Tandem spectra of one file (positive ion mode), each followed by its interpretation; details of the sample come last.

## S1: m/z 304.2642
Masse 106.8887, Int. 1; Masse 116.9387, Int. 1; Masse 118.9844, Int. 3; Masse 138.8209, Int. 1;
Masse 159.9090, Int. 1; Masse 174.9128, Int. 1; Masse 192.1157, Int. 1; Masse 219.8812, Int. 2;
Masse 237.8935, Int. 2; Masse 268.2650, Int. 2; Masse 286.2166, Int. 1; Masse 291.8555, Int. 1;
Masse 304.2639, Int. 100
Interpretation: The ion is C18H35NNaO+. Another ion of the same compound would help confirm this. It comes off at 5082 s.

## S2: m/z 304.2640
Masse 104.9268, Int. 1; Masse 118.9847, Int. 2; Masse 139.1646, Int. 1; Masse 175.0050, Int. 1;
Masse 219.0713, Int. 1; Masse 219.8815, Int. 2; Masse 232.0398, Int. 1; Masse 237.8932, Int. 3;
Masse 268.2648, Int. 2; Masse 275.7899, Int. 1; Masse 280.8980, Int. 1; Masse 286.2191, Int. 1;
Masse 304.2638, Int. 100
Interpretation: The ion is C18H35NNaO+. Another ion of the same compound would help confirm this. It comes off at 5016 s.

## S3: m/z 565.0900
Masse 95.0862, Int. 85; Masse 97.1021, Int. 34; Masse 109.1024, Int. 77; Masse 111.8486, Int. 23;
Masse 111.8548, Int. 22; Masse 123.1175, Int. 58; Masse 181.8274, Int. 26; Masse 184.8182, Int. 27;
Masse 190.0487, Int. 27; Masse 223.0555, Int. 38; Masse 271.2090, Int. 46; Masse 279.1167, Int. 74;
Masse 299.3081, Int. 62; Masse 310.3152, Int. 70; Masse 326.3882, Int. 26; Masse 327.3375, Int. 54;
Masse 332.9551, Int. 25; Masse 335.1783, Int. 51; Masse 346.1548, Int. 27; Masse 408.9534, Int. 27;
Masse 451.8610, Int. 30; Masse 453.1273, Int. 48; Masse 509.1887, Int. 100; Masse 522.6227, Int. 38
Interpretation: Low-mass fragments fit 123.1175 C9H15+, 109.1024 C8H13+, 97.1021 C7H13+, 95.0862 C7H11+. No formula scored well. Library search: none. It comes off at 5062 s.

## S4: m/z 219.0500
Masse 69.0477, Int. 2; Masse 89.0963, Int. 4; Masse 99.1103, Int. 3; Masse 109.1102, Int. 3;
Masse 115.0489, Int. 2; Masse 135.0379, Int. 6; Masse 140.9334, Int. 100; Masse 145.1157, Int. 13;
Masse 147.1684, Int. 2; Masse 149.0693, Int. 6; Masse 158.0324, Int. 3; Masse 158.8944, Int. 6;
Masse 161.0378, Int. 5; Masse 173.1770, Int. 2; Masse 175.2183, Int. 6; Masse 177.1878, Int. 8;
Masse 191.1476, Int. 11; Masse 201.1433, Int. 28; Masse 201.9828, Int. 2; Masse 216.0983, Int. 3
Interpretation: Ion formula probably C12H11O2S+. This scan alone may not settle the call. Some main peaks are unassigned, so the spectrum may be mixed. It comes off at 5076 s.

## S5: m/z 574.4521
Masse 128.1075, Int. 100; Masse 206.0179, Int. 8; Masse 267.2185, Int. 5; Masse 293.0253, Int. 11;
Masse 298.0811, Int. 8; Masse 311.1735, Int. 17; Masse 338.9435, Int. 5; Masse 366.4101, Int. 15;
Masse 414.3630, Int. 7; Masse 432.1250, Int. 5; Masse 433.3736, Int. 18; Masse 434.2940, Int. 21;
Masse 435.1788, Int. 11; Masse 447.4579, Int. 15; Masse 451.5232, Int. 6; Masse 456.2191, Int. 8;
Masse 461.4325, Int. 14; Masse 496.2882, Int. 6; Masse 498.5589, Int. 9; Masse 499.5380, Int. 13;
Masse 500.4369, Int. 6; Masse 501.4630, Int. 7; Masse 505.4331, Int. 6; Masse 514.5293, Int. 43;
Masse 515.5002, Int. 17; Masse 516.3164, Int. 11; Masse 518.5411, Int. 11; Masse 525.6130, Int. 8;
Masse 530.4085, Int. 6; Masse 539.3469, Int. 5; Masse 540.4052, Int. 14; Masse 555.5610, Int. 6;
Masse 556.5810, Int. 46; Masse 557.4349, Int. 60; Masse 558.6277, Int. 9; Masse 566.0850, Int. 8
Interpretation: Ion formula probably C35H60NO5+. It comes off at 5000 s.

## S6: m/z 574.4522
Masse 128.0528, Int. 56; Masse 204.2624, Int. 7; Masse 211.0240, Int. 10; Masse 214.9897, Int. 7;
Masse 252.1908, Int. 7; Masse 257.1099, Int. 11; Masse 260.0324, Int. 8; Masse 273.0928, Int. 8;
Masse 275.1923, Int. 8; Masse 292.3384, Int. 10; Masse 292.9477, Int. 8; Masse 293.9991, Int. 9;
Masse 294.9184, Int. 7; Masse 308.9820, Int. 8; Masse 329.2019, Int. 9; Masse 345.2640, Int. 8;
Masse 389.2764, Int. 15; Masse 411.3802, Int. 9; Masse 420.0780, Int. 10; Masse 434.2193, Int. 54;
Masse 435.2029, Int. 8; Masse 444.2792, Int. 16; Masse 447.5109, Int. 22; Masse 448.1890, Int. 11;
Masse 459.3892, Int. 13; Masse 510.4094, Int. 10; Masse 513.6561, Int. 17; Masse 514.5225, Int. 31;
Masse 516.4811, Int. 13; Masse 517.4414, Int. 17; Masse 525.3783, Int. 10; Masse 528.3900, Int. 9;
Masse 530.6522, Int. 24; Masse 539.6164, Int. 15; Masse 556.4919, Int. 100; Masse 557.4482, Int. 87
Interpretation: Ion formula probably C35H60NO5+. It comes off at 5066 s.

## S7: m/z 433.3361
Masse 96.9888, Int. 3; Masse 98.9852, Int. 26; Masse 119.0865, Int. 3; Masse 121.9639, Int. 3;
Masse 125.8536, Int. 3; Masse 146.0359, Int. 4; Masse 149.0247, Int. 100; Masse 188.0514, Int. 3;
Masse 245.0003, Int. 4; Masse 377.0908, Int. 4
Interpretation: Formula candidates: C27H45O4+ 0.36. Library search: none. It comes off at 5089 s.

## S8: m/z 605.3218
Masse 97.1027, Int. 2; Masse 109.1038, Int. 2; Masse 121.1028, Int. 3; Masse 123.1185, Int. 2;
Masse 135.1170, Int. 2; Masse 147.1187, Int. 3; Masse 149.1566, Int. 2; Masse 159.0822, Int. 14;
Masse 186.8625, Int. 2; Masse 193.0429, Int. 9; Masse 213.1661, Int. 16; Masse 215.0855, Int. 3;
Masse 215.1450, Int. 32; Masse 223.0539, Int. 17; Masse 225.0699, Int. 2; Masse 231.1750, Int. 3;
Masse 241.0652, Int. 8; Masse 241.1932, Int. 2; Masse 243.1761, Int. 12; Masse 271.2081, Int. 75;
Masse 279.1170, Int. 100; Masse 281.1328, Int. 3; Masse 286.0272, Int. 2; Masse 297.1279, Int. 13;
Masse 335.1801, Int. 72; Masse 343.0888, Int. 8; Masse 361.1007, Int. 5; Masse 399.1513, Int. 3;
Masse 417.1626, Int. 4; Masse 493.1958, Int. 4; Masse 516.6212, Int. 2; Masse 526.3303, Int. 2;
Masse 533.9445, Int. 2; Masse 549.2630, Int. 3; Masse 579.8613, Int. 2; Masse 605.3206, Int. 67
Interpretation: Likely Bis (2,4-di-tert-butylphenyl) pentaerythritol diphosphite, CC(C)(C)c1ccc(OP2OCC3(CO2)COP(Oc2ccc(C(C)(C)C)cc2C(C)(C)C)OC3)c(C(C)(C)C)c1 or a close isomer (C33H50O6P2, [M+H]+). Likely class: Benzene and substituted derivatives. It comes off at 5054 s.
Ranked candidates for C33H50O6P2 [M+H]+: Bis (2,4-di-tert-butylphenyl) pentaerythritol diphosphite, CC(C)(C)c1ccc(OP2OCC3(CO2)COP(Oc2ccc(C(C)(C)C)cc2C(C)(C)C)OC3)c(C(C)(C)C)c1: 38% | other: 62%
Annotated peaks: m/z 605.3206 precursor | m/z 361.1007 C15H23O6P2+ | m/z 343.0888 C15H21O5P2+ | m/z 335.1801 C19H28O3P+ | m/z 279.1170 C15H20O3P+ | m/z 271.2081 C19H27O+ | m/z 243.1761 C17H23O+ | m/z 223.0539 C11H12O3P+ | m/z 215.1450 C15H19O+ | m/z 213.1661 C16H21+ | m/z 159.0822 C11H11O+

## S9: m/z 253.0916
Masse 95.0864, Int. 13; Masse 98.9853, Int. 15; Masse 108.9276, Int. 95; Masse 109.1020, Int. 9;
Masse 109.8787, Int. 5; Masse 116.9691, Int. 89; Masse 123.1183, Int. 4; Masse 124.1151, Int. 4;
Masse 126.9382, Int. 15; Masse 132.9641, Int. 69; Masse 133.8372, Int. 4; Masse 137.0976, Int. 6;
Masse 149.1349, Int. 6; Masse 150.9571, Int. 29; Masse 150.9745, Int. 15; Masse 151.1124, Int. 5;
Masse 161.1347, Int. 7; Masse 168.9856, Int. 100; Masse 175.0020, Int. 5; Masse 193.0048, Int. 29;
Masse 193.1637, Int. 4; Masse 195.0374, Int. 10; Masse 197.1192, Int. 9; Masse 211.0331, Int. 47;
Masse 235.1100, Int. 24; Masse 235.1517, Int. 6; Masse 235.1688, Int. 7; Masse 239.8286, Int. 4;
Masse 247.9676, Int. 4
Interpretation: Low-mass fragments fit 161.1347 C12H17+, 137.0976 C9H13O+, 109.1020 C8H13+, 95.0864 C7H11+. No formula scored well. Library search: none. It comes off at 5037 s.

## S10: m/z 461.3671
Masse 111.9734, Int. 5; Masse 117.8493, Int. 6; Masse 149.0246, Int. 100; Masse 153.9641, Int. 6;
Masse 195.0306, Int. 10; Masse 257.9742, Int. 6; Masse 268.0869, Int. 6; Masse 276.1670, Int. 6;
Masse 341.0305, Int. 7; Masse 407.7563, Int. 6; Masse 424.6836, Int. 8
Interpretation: Ion formula probably C29H49O4+. Likely class: Benzene and substituted derivatives. It comes off at 5045 s.
Ranked candidates for C29H48O4 [M+H]+: 1-O-decyl 2-O-undecyl benzene-1,2-dicarboxylate, CCCCCCCCCCCOC(=O)c1ccccc1C(=O)OCCCCCCCCCC: 17% | 1-O-decyl 2-O-(9-methyldecyl) benzene-1,2-dicarboxylate, CCCCCCCCCCOC(=O)c1ccccc1C(=O)OCCCCCCCCC(C)C: 5% | 1-O-hexadecyl 2-O-(3-methylbutyl) benzene-1,2-dicarboxylate, CCCCCCCCCCCCCCCCOC(=O)c1ccccc1C(=O)OCCC(C)C: 4% | 2-O-hexan-3-yl 1-O-pentadecyl benzene-1,2-dicarboxylate, CCCCCCCCCCCCCCCOC(=O)c1ccccc1C(=O)OC(CC)CCC: 3% | 2-O-(8-methylnonyl) 1-O-undecyl benzene-1,2-dicarboxylate, CCCCCCCCCCCOC(=O)c1ccccc1C(=O)OCCCCCCCC(C)C: 3% | other: 68%
Annotated peaks: m/z 149.0246 C8H5O3+

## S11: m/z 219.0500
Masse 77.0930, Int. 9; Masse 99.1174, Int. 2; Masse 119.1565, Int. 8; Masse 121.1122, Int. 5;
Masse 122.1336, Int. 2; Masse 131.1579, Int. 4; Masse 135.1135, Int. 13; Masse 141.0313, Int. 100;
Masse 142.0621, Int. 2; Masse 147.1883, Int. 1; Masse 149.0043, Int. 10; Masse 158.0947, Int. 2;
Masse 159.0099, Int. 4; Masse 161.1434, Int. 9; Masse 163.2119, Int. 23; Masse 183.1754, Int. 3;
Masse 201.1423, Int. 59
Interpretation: Ion formula probably C12H11O2S+. This scan alone may not settle the call. Some main peaks are unassigned, so the spectrum may be mixed. It comes off at 5074 s.

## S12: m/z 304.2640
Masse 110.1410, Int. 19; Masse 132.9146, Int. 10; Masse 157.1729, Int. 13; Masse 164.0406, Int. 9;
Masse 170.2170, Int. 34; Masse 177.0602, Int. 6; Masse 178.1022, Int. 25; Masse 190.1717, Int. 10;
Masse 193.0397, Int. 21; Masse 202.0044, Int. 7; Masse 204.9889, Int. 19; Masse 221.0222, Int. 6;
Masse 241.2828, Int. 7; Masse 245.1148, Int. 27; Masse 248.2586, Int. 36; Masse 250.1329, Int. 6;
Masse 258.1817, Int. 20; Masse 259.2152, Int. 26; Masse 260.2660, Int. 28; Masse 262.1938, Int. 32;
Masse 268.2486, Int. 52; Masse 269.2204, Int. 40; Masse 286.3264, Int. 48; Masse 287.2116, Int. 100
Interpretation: The ion is C18H35NNaO+. Another ion of the same compound would help confirm this. Some main peaks are unassigned, so the spectrum may be mixed. It comes off at 5018 s.

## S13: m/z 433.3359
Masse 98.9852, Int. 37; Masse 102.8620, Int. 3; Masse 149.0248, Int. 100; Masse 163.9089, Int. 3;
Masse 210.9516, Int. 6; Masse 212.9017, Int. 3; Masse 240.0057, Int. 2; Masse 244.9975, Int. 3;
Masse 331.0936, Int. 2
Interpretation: Ion formula probably C27H45O4+. It comes off at 5022 s.
Ranked candidates for C27H44O4 [M+H]+: 2-O-decyl 1-O-nonyl benzene-1,2-dicarboxylate, CCCCCCCCCCOC(=O)c1ccccc1C(=O)OCCCCCCCCC: 16% | other: 84%
Annotated peaks: m/z 149.0248 C8H5O3+

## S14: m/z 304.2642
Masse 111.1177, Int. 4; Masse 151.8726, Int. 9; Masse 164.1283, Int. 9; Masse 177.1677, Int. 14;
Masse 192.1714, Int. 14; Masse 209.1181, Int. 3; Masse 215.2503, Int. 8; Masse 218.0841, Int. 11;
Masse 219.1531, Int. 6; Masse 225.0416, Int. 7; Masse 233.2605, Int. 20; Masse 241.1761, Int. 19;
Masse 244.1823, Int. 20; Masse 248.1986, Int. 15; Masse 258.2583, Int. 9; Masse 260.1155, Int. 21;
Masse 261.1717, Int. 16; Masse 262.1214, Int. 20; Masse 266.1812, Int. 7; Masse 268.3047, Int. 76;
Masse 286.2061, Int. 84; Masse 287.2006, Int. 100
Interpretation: The ion is C18H35NNaO+. Another ion of the same compound would help confirm this. Some main peaks are unassigned, so the spectrum may be mixed. It comes off at 5083 s.

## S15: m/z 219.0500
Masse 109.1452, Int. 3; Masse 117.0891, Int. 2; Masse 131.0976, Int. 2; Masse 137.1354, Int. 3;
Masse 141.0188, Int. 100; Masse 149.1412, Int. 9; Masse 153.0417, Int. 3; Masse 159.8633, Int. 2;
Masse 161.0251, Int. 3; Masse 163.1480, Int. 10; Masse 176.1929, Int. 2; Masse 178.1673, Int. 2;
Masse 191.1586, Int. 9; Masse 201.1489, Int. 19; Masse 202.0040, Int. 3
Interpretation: Ion formula probably C12H11O2S+. This scan alone may not settle the call. Some main peaks are unassigned, so the spectrum may be mixed. It comes off at 5006 s.

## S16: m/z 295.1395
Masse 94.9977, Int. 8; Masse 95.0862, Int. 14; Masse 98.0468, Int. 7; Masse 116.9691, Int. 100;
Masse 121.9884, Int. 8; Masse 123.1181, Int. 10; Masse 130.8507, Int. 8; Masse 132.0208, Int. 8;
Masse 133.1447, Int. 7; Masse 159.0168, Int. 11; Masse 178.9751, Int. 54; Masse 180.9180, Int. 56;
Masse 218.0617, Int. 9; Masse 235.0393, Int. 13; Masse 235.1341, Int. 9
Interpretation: Low-mass fragments fit 95.0862 C7H11+. No formula scored well. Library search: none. It comes off at 5007 s.

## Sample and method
Species: Mus musculus
Acquired on: LTQ Orbitrap Velos
Preparation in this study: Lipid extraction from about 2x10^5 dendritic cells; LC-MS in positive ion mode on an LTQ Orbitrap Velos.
This injection: method: lipidomics, positive mode, LTQ Orbitrap Velos; time: 4 h; material: dendritic cells; treatment: West Nile virus wild type (WNV-NY)
Project: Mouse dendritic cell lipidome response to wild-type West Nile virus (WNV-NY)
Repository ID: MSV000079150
